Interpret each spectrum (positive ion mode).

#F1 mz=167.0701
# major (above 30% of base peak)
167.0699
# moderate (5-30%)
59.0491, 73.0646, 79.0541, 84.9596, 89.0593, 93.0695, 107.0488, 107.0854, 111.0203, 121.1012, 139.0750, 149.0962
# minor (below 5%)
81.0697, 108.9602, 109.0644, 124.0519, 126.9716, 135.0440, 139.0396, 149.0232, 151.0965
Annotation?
Mass differences fit CO to 139.0750, C2H4O2 to 107.0488, C2H2O3 to 93.0695, C3H2O3 to 81.0697. C9H11O3+; most likely C9H10O3 as [M+H]+. No structure assigned. Observed at 590 s.

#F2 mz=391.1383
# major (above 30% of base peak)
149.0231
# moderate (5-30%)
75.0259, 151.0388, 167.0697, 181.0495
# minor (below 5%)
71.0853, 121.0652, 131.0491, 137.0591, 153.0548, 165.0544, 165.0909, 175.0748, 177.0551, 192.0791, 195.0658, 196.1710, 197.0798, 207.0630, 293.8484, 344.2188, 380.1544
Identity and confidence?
C20H23O8+; most likely C20H22O8 as [M+H]+. No structure assigned. (p = 0.77). Observed at 591 s.

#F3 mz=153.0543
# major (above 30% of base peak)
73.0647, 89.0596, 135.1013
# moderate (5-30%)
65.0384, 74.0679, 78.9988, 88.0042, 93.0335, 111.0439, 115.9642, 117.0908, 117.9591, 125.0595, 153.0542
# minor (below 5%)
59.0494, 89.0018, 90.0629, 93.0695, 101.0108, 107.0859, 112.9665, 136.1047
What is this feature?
Mass differences fit CO to 125.0595, C2H4O2 to 93.0335. Ion formula C8H9O3+; adduct and structure open. Observed at 592 s.

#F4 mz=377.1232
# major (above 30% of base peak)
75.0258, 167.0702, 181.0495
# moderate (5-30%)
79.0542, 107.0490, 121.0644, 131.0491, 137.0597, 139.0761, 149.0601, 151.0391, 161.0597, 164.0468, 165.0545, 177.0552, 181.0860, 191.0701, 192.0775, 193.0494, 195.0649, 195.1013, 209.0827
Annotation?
C19H21O8+; most likely C19H20O8 as [M+H]+. No structure assigned. (p = 0.84). Observed at 593 s.
Possible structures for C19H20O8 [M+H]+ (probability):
- COc1cc(OC)c2c(c1)OC(c1ccc(OCC(=O)O)c(O)c1)C(O)C2: 18%
- none of these: 82%

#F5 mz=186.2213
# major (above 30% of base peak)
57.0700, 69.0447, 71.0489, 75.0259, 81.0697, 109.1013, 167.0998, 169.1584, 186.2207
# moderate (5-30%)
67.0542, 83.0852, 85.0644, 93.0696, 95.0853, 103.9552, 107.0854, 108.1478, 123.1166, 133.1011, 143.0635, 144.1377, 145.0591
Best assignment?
Ion formula probably C12H28N+. Much of the strong signal is not assigned to this ion. Observed at 597 s.

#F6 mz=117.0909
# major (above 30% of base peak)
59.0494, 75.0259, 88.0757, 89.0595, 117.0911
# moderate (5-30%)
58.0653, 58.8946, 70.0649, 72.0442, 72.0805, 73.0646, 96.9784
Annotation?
The ion at 59.0494 would be the monomer if this is a proton-bound dimer. Mass differences fit C2H4 to 89.0595. Low-mass fragments fit 89.0595 C4H9O2+, 88.0757 C4H10NO+, 72.0805 C4H10N+, 72.0442 C3H6NO+, 70.0649 C4H8N+, 59.0494 C3H7O+, 58.0653 C3H8N+. Formula: undetermined. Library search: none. Observed at 597 s.

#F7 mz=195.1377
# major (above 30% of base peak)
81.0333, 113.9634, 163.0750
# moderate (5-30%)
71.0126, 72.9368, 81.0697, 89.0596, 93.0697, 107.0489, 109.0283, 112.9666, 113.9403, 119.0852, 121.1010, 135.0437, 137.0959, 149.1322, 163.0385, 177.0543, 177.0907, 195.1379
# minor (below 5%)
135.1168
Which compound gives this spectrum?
C12H19O2+; most likely C12H18O2 as [M+H]+. No structure assigned. Much of the strong signal is not assigned to this ion. Observed at 597 s.

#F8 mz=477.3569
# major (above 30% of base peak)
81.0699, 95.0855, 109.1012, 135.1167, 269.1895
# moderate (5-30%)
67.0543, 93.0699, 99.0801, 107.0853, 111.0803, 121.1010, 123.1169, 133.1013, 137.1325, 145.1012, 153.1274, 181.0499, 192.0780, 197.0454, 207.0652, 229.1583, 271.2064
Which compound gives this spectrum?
Ion formula probably C29H49O5+. (p = 0.51). Observed at 599 s.

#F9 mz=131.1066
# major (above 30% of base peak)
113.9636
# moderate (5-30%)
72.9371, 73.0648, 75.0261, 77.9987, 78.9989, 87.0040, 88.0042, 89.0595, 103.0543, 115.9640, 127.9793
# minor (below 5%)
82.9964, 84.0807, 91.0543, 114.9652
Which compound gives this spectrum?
Ion formula probably C7H15O2+. This spectrum alone may not be enough to confirm it. Much of the strong signal is not assigned to this ion. Observed at 599 s.

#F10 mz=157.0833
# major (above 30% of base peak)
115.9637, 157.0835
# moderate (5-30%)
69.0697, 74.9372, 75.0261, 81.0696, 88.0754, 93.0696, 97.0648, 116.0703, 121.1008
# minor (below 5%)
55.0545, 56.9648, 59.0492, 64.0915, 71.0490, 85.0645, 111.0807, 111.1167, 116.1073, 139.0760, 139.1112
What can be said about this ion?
Ion formula probably C6H14NaO3+. This spectrum alone may not be enough to confirm it. Observed at 599 s.

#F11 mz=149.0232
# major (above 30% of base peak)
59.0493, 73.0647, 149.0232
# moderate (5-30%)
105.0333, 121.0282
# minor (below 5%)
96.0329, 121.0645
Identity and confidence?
Mass differences fit CO to 121.0282. Ion formula probably C8H5O3+. A better scan would help confirm this. Much of the strong signal is not assigned to this ion. Observed at 600 s.

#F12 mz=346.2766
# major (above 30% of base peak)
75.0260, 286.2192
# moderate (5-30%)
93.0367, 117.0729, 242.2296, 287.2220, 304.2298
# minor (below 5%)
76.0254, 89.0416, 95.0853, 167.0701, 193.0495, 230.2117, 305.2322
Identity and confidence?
Mass differences fit C3H6 to 304.2298. Candidate ion formulas, none certain: C19H40NO2S+, score 0.19. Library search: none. Observed at 603 s.

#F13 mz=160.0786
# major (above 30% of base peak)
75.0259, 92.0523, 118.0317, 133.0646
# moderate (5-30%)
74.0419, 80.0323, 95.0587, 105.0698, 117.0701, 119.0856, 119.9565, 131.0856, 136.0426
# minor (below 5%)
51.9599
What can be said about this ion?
Mass differences fit C3H6 to 118.0317. Ion formula probably C7H14NOS+. (p = 0.57). Observed at 603 s.

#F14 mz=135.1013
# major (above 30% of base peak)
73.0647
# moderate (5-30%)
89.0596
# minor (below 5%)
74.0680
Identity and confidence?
Mass differences fit C2H6O to 89.0596. Likely 2-(2-Ethoxyethoxy)ethanol, CCOCCOCCO (C6H14O3, [M+H]+). Likely class: Organooxygen compounds. (p = 0.80). Observed at 604 s.
Possible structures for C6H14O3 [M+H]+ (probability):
- 2-(2-Ethoxyethoxy)ethanol, CCOCCOCCO: 80%
- none of these: 20%

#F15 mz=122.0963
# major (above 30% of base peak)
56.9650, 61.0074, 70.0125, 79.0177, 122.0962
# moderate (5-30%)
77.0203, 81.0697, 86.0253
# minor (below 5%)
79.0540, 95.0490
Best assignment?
Ion formula probably C8H12N+. This spectrum alone may not be enough to confirm it. Much of the strong signal is not assigned to this ion. Observed at 604 s.

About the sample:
The study covers: Bacteria, Fungi
Acquired on: Q Exactive Plus
Run details: material: wood shavings extract; extract: 50% methanol soak; method: reverse phase LC-MS/MS, Q Exactive Plus
Title: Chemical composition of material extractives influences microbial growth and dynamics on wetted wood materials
Keywords: metabolomics, built environment, wood
